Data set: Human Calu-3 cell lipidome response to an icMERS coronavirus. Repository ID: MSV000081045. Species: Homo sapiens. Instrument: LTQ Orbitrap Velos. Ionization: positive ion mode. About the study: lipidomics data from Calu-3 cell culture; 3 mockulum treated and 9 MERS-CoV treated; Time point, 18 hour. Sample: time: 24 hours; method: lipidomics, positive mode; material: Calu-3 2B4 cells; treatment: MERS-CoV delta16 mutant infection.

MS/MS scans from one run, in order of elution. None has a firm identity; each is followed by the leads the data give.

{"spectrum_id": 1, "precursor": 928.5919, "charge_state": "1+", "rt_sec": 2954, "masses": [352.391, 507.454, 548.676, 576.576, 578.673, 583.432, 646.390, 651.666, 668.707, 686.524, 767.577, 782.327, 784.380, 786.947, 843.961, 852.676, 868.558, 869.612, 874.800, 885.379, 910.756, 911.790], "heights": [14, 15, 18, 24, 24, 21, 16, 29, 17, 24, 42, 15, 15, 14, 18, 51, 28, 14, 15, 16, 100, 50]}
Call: Ion formula probably C49H87NO13P+. Some main peaks are unassigned, so the spectrum may be mixed.

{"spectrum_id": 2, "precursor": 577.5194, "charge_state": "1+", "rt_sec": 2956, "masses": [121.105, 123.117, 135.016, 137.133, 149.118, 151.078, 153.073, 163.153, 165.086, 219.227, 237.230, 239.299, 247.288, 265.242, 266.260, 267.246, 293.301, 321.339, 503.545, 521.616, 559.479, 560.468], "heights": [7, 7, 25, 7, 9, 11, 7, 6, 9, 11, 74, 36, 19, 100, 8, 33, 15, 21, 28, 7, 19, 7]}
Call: Ion formula probably C37H69O4+. A better scan would help confirm this.

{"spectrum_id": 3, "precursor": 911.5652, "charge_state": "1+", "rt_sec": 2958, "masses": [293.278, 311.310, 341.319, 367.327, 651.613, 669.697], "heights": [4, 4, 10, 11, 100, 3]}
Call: Ion formula C49H84O13P+; adduct and structure open. A better scan would help confirm this.

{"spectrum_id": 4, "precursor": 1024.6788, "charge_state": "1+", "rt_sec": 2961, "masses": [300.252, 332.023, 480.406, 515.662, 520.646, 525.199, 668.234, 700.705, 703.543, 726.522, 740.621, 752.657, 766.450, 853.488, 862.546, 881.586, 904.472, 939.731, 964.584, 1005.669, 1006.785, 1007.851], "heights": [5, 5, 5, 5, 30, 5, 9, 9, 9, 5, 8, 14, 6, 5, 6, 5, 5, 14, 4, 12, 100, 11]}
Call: Ion formula probably C52H98NO18+. A better scan would help confirm this. Some main peaks are unassigned, so the spectrum may be mixed.

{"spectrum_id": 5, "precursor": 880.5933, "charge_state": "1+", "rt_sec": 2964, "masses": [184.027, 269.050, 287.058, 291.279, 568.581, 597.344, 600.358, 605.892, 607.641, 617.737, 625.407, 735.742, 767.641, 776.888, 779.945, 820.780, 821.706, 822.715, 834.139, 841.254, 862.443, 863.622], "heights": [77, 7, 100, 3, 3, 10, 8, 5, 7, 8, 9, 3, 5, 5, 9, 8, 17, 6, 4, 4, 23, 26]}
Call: Ion formula probably C45H87NO13P+. Another ion of the same compound would help confirm this.

{"spectrum_id": 6, "precursor": 978.7636, "charge_state": "1+", "rt_sec": 2967, "masses": [277.120, 295.182, 333.285, 351.247, 355.321, 515.491, 519.513, 521.409, 535.455, 539.491, 613.530, 627.512, 631.539, 645.551, 649.559, 663.509, 797.737, 815.638, 907.723, 925.723, 943.773, 961.757], "heights": [18, 22, 9, 17, 10, 10, 10, 11, 11, 9, 28, 27, 100, 32, 44, 10, 9, 14, 17, 19, 11, 20], "assignment": ["", "", "", "", "C22H43O3+", "", "C35H67O2+", "", "", "", "", "", "", "", "", "", "C53H97O4+", "C50H87O8+", "C54H99O10+ (loss of C3H5NO)", "C53H99NO11+•", "", "C57H103NO10+•"]}
Call: Ion formula probably C57H104NO11+. Likely class: Glycerolipids. A better scan would help confirm this.

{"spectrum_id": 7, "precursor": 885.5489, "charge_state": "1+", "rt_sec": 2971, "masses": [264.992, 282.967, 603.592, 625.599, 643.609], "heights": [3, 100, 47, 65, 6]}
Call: Ion formula C45H83NaO13P+; adduct and structure open. A better scan would help confirm this.

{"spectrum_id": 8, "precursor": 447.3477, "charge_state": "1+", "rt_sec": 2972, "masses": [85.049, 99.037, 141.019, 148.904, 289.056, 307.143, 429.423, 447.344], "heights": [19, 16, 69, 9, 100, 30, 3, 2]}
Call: Ion formula probably C28H47O4+. A better scan would help confirm this. Some main peaks are unassigned, so the spectrum may be mixed.

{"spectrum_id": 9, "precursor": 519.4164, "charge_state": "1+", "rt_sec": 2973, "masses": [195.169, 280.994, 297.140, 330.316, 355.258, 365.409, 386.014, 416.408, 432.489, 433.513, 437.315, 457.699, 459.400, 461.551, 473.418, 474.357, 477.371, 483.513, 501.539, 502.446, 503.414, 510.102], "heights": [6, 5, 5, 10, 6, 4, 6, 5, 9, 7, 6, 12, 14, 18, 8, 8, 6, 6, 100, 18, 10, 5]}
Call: Ion formula probably C31H55N2O4+. A better scan would help confirm this.

{"spectrum_id": 10, "precursor": 766.5599, "charge_state": "1+", "rt_sec": 2981, "masses": [184.027, 194.978, 310.198, 388.317, 403.391, 408.419, 413.405, 457.269, 577.682, 583.523, 625.576, 626.523, 630.718, 662.897, 668.711, 691.742, 707.620, 722.818, 723.791, 730.754, 748.614, 749.760], "heights": [20, 3, 4, 3, 5, 2, 9, 4, 4, 3, 100, 3, 3, 3, 7, 3, 18, 3, 4, 7, 18, 15], "assignment": ["", "", "", "", "", "", "", "", "", "", "C39H77O5+", "", "", "", "", "", "", "", "", "", "", ""]}
Call: Ion formula probably C40H81NO10P+. A better scan would help confirm this.

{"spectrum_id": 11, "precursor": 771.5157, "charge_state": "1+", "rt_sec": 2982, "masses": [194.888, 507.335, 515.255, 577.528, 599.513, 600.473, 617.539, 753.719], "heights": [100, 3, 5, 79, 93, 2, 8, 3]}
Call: Ion formula probably C42H76O10P+.

{"spectrum_id": 12, "precursor": 627.5352, "charge_state": "1+", "rt_sec": 2988, "masses": [91.054, 93.070, 95.085, 97.101, 105.070, 107.086, 109.101, 117.070, 119.086, 121.101, 123.117, 131.086, 133.101, 137.133, 145.102, 147.117, 203.180, 267.269, 269.227, 341.306, 395.316, 627.536], "heights": [18, 12, 30, 9, 16, 7, 18, 7, 23, 8, 10, 8, 18, 6, 6, 7, 21, 6, 6, 100, 10, 36], "assignment": ["C7H7+", "C7H9+", "C7H11+", "C7H13+", "C8H9+", "C8H11+", "C8H13+", "C9H9+", "C9H11+", "C9H13+", "C9H15+", "C10H11+", "C10H13+", "C10H17+", "C11H13+", "C11H15+", "C15H23+", "C18H35O+", "C20H29+", "C21H41O3+", "C24H43O4+", "precursor"]}
Call: Ion formula probably C41H71O4+.

{"spectrum_id": 13, "precursor": 611.3652, "charge_state": "1+", "rt_sec": 2990, "masses": [443.178, 499.241, 555.304], "heights": [17, 100, 16], "assignment": ["C28H28O3P+", "C32H36O3P+", "C36H44O3P+ (loss of C4H8)"]}
Call: Ion formula probably C40H52O3P+. Likely class: Benzene and substituted derivatives.
Structure candidates for C40H51O3P [M+H]+, most likely first: CC(C)(C)c1ccc(OP(Oc2ccc(-c3ccccc3)cc2)Oc2ccc(C(C)(C)C)cc2C(C)(C)C)c(C(C)(C)C)c1 (in silico) 10% | not listed 90%

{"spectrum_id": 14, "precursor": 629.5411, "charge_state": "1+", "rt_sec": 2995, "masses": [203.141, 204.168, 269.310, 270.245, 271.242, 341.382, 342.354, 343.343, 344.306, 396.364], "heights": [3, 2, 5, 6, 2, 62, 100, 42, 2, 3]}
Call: Ion formula probably C41H71O4+. What was isolated is the M+2 isotope of that ion.

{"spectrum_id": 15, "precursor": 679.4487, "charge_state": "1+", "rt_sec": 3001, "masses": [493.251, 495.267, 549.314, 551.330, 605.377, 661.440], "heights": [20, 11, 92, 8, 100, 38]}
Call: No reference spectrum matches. Ranked ion formulas (unconfirmed): C42H64O5P+ (score 0.51, explains 97%); C32H63N4O11+ (score 0.13, explains 100%). Top candidate: [M+H]+ of C42H63O5P. Assuming C42H64O5P+: fragments: 661.440 C42H62O4P+, 605.377 C38H54O4P+, 551.330 C34H48O4P+, 549.314 C34H46O4P+, 495.267 C30H40O4P+, 493.251 C30H38O4P+. Precursor loses H2O to 661.440.
